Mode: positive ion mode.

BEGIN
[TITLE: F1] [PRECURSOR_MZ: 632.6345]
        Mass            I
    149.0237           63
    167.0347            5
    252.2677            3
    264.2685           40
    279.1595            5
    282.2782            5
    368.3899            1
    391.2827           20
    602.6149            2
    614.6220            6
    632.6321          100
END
Tentative composition C42H82NO2+. tR 8.9 min.

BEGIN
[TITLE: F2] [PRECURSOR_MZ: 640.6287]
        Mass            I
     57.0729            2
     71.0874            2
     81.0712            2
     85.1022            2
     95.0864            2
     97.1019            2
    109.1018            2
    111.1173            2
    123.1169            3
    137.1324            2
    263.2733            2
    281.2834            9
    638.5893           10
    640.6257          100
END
Low-mass fragments fit 137.1324 C10H17+, 123.1169 C9H15+, 109.1018 C8H13+, 95.0864 C7H11+, 85.1022 C6H13+. tR 9.2 min.

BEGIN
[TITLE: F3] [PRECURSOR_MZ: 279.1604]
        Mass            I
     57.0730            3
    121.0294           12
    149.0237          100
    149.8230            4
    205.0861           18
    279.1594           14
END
Assigned ions: 205.0861 C12H13O3+, 149.0237 C8H5O3+, 121.0294 C7H5O2+. Ion C16H23O4+, likely [M+H]+ of C16H22O4; structure open. Class: Benzene and substituted derivatives. (p = 0.84). tR 8.9 min.
Possible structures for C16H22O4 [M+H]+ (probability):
Octyl hydrogen phthalate, CCCCCCCCOC(=O)c1ccccc1C(=O)O, p=0.44
Dibutyl phthalate, CCCCOC(=O)c1ccccc1C(=O)OCCCC, p=0.14
Diisobutyl phthalate, CC(C)COC(=O)c1ccccc1C(=O)OCC(C)C, p=0.04
other, p=0.38

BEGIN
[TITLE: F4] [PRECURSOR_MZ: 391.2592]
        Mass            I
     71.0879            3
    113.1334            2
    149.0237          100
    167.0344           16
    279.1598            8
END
Ranked ion formulas (unconfirmed): C22H35N2O4+ (score 0.30, explains 87%). tR 9.7 min.

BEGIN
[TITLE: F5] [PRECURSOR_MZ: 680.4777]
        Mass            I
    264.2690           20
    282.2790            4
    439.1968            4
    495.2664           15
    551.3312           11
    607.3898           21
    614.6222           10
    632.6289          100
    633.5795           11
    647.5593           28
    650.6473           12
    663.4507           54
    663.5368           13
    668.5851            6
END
Fragment formulas: 663.4507 C42H64O4P+, 607.3898 C38H56O4P+, 264.2690 C18H34N+. Tentative composition C42H67NO4P+. Much of the strong signal is not assigned to this ion. tR 8.9 min.

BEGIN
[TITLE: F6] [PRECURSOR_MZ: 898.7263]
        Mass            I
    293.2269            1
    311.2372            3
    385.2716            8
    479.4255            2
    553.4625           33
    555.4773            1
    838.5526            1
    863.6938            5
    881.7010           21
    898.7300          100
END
Neutral losses: NH3 to 881.7010, H2O + NH3 to 863.6938. Peaks explained: 881.7010 C59H93O5+, 553.4625 C37H61O3+. Tentative composition C59H96NO5+. tR 9.3 min.

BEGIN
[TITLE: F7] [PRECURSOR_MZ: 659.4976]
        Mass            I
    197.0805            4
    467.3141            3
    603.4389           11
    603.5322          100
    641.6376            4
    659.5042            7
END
Neutral losses: C4H8 to 603.4389. Fragments: 603.5322 C39H71O4+, 603.4389 C35H64KO5+. Tentative composition C39H72KO5+. (p = 0.69). tR 9.5 min.

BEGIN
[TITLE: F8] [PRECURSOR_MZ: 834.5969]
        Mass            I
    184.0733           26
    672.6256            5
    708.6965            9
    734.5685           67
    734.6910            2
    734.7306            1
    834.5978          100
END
Ion C48H85NO8P+, likely [M+H]+ of C48H84NO8P; structure open. (p = 0.82). tR 8.9 min.

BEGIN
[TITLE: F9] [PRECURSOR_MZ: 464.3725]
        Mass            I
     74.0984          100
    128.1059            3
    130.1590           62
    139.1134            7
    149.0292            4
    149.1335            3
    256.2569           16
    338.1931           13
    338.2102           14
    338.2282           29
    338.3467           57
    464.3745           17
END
Tentative composition C28H50NO4+. A better scan would help confirm this. Much of the strong signal is not assigned to this ion. tR 8.8 min.

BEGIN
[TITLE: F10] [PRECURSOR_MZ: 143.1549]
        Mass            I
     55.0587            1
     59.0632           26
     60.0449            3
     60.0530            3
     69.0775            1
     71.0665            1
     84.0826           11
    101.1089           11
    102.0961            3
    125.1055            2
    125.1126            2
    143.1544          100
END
Neutral losses: C3H6 to 101.1089, C3H9N to 84.0826. tR 9.0 min.

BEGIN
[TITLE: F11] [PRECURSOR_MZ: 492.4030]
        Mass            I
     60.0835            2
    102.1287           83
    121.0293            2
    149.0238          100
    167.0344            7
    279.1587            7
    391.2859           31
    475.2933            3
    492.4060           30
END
Tentative composition C30H54NO4+. A better scan would help confirm this. (p = 0.79). tR 9.7 min.

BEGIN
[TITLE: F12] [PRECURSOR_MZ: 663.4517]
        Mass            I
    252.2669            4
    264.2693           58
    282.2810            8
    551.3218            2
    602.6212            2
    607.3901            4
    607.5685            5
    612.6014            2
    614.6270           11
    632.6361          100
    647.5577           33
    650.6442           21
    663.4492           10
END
Composition C42H64O4P+; not identified further. A better scan would help confirm this. Much of the strong signal is not assigned to this ion. tR 8.8 min.

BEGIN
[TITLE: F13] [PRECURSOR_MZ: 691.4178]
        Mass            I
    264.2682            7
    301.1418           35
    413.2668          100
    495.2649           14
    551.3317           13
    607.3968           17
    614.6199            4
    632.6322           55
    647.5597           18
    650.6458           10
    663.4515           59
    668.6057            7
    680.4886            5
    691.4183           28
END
Ion C40H60NaO8+, likely [M+Na]+ of C40H60O8; structure open. A better scan would help confirm this. (p = 0.78). tR 8.9 min.
Possible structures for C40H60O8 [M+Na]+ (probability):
CCC(C)C(=O)c1c(O)c(CC=C(C)C)c(O)c(C(CCCCC(C)C)c2c(O)c(CC=C(C)C)c(O)c(C(O)C(C)CC)c2O)c1O (in silico), p=0.14
other, p=0.86

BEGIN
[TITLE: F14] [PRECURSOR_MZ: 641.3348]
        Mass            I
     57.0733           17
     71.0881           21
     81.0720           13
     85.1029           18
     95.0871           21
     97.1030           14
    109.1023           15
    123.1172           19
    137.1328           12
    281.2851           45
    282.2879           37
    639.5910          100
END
Low-mass fragments fit 137.1328 C10H17+, 123.1172 C9H15+, 109.1023 C8H13+. tR 9.2 min.

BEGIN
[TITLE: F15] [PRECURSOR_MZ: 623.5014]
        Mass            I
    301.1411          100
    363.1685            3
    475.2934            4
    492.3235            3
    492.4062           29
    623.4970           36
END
Ranked ion formulas (unconfirmed): C34H72O7P+ (score 0.19, explains 64%). tR 9.1 min.

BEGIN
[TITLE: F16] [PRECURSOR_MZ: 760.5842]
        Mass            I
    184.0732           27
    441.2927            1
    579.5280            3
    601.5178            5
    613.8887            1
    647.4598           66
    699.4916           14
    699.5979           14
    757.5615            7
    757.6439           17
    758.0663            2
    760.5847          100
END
Peaks explained: 601.5178 C39H69O4+, 184.0732 C5H15NO4P+. Tentative composition C42H83NO8P+. tR 9.0 min.

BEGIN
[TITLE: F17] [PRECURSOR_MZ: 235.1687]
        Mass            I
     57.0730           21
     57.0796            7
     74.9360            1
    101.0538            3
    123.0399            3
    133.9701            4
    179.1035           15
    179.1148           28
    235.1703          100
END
Tentative composition C15H23O2+. tR 9.0 min.

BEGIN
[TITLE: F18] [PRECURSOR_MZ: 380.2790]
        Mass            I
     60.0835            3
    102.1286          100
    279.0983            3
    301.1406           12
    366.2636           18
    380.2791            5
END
Ranked ion formulas (unconfirmed): C22H38NO4+ (score 0.63, explains 68%). The first would be C22H37NO4 as [M+H]+. Under C22H38NO4+: fragments: 366.2636 C21H36NO4+, 102.1286 C6H16N+. tR 8.9 min.

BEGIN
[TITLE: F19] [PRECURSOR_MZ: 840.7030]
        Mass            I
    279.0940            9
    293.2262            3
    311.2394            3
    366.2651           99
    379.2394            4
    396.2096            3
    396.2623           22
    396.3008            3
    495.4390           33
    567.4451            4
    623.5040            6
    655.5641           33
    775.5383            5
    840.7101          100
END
Peaks explained: 655.5641 C43H75O4+, 623.5040 C41H67O4+, 495.4390 C31H59O4+, 366.2651 C21H36NO4+. Tentative composition C53H94NO6+. Class: Glycerolipids. (p = 0.77). tR 9.7 min.

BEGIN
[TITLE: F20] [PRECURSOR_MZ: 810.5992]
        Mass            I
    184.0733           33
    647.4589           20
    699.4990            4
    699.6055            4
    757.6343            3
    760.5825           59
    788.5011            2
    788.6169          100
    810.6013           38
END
Assigned ions: 760.5825 C42H83NO8P+, 184.0733 C5H15NO4P+. Composition C46H85NO8P+; not identified further. tR 9.0 min.

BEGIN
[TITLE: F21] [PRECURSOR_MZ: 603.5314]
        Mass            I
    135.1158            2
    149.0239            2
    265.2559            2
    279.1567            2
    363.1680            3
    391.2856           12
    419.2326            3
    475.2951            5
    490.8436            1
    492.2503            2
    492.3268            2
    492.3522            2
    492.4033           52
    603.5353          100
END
Tentative composition C39H71O4+. tR 9.7 min.

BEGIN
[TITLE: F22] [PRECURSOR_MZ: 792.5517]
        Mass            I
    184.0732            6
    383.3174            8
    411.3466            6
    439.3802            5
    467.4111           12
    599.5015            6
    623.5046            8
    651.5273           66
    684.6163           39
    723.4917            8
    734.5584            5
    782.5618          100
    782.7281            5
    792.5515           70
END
Main product ions: 467.4111 C29H55O4+, 383.3174 C23H43O4+, 184.0732 C5H15NO4P+. Tentative composition C45H79NO8P+. tR 9.1 min.

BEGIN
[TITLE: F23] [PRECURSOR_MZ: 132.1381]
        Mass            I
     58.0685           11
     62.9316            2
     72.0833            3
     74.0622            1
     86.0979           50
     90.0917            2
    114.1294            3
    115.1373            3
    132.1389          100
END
Neutral losses: C2H6O to 86.0979. Composition C7H18NO+; not identified further. A better scan would help confirm this. tR 9.6 min.

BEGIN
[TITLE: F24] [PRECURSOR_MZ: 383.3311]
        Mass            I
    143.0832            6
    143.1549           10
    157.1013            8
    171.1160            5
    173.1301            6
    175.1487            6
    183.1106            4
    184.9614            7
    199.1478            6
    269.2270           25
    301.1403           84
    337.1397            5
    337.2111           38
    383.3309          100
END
Low-mass fragments fit 157.1013 C12H13+, 143.1549 C8H19N2+. tR 9.0 min.

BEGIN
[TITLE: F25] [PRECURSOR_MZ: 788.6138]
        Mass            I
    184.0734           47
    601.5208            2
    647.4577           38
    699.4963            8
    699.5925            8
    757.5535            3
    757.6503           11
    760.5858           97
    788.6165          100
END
Neutral losses: C2H4 to 760.5858. Assigned ions: 760.5858 C42H83NO8P+, 184.0734 C5H15NO4P+. Ion C44H87NO8P+, likely [M+H]+ of C44H86NO8P; structure open. Class: Glycerophospholipids. (p = 0.92). tR 9.0 min.

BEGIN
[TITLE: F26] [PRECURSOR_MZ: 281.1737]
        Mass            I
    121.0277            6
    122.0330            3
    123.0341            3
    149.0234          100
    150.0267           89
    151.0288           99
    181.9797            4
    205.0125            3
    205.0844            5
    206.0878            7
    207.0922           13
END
Tentative composition C16H25O4+. This spectrum alone may not be enough to confirm it. Much of the strong signal is not assigned to this ion. tR 9.1 min.

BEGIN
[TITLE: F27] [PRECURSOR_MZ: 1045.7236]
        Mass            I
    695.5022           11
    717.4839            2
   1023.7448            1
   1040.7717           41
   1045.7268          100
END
Tentative composition C69H98NaO6+. tR 9.7 min.

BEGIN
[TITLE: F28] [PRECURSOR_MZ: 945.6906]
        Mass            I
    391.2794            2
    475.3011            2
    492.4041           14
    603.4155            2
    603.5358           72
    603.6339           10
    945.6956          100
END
Tentative composition C61H94NaO6+. tR 9.7 min.

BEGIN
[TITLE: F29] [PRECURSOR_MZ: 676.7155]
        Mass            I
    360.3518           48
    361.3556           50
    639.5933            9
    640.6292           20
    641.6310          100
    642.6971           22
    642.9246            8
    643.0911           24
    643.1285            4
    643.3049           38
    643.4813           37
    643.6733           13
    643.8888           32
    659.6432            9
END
Likely inorganic or metal-containing ion. (p = 0.80). tR 9.2 min.

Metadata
Species: Mus musculus
Sample metadata: time: 1 year old; method: QTOF positive mode; material: retinal tissue; sex: male
Dataset: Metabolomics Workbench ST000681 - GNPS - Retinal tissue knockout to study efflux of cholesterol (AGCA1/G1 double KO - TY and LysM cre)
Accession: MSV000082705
